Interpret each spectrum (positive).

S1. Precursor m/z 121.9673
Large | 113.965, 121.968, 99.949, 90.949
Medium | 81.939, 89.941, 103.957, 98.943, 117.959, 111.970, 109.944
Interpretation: Likely inorganic or metal-containing ion. tR 9.7 min.

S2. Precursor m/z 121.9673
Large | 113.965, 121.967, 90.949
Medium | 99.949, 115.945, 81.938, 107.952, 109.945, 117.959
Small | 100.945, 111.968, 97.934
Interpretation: Likely inorganic or metal-containing ion. tR 9.6 min.

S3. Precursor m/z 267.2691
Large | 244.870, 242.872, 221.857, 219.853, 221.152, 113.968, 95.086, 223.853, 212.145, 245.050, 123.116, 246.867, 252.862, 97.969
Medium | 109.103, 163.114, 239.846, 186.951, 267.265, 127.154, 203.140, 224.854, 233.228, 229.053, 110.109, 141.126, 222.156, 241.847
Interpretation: Best ion formula, uncertain: C18H35O+. A better scan would help confirm this. Much of the strong signal is not assigned to this ion. tR 9.6 min.

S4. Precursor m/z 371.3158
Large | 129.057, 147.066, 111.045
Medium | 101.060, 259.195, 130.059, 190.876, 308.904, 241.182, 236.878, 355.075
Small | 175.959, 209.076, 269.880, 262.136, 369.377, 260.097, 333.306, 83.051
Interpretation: Composition C22H43O4+; not identified further. A better scan would help confirm this. tR 9.5 min.

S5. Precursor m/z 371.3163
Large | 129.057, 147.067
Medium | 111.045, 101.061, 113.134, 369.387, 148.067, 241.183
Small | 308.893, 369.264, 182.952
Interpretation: Composition C22H43O4+; not identified further. A better scan would help confirm this. tR 9.5 min.

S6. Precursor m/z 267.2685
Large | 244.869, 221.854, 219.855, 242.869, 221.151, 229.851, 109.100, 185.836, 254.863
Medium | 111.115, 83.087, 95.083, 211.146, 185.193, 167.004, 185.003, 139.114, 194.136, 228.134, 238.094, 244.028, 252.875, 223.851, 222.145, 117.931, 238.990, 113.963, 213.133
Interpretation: Best ion formula, uncertain: C18H35O+. Much of the strong signal is not assigned to this ion. tR 9.6 min.

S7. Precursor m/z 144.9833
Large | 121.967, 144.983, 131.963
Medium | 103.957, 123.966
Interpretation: Best ion formula, uncertain: C5H2N2NaS+. The call may need more than this one scan. Much of the strong signal is not assigned to this ion. tR 9.7 min.

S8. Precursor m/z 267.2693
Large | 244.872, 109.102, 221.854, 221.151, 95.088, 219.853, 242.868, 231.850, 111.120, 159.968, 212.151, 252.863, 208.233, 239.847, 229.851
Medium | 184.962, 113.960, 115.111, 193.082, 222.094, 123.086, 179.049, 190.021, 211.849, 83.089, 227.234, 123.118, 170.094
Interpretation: Best ion formula, uncertain: C18H35O+. A better scan would help confirm this. Much of the strong signal is not assigned to this ion. tR 9.6 min.

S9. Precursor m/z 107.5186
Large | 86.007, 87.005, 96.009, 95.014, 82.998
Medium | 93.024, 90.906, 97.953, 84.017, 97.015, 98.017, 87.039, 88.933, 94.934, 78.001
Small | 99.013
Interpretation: Unassigned. tR 9.7 min.

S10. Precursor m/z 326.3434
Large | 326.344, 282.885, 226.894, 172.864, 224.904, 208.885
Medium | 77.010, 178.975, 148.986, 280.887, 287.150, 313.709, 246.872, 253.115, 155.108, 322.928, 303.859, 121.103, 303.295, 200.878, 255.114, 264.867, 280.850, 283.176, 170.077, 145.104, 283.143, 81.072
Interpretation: Unassigned. tR 9.6 min.

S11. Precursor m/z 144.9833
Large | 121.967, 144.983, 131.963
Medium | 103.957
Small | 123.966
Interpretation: Best ion formula, uncertain: C5H2N2NaS+. The call may need more than this one scan. Much of the strong signal is not assigned to this ion. tR 9.7 min.

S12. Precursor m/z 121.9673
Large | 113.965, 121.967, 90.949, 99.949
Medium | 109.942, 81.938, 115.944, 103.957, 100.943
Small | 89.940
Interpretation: Likely inorganic or metal-containing ion. tR 9.6 min.

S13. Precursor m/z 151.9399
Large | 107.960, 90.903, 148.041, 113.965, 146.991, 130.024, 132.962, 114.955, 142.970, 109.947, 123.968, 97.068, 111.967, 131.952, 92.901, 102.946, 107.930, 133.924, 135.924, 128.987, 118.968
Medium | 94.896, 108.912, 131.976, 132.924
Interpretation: Likely inorganic or metal-containing ion. tR 9.6 min.

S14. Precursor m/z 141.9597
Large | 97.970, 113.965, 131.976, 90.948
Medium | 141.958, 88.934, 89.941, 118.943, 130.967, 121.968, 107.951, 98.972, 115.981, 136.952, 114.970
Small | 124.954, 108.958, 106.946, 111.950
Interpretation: Likely inorganic or metal-containing ion. tR 9.5 min.

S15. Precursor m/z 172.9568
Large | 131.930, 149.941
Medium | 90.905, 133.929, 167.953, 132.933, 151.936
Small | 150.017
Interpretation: Likely inorganic or metal-containing ion. tR 9.7 min.

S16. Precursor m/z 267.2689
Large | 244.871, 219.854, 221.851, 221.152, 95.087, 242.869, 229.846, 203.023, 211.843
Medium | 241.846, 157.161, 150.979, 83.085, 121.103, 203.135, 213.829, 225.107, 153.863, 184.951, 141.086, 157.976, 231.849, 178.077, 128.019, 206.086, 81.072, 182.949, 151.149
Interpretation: Best ion formula, uncertain: C18H35O+. A better scan would help confirm this. Much of the strong signal is not assigned to this ion. tR 9.6 min.

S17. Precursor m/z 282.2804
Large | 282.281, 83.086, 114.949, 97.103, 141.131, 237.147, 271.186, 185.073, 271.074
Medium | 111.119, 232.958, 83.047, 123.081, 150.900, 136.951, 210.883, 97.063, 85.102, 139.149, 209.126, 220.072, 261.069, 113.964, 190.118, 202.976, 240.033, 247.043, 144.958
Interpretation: Best ion formula, uncertain: C18H36NO+. A better scan would help confirm this. Much of the strong signal is not assigned to this ion. tR 9.5 min.

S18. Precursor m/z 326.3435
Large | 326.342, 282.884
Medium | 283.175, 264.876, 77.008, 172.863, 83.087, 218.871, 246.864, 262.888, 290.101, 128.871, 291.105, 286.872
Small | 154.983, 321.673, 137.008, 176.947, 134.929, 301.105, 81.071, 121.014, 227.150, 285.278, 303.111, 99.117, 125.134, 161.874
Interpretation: Not annotated. tR 9.6 min.

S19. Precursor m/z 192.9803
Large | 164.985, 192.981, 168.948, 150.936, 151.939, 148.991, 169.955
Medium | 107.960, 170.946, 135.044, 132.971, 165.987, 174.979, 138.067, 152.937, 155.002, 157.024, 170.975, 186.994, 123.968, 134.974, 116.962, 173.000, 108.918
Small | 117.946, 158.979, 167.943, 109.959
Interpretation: Likely inorganic or metal-containing ion. tR 9.7 min.

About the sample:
Instrument: maXis 4G
Run type: blank
Project: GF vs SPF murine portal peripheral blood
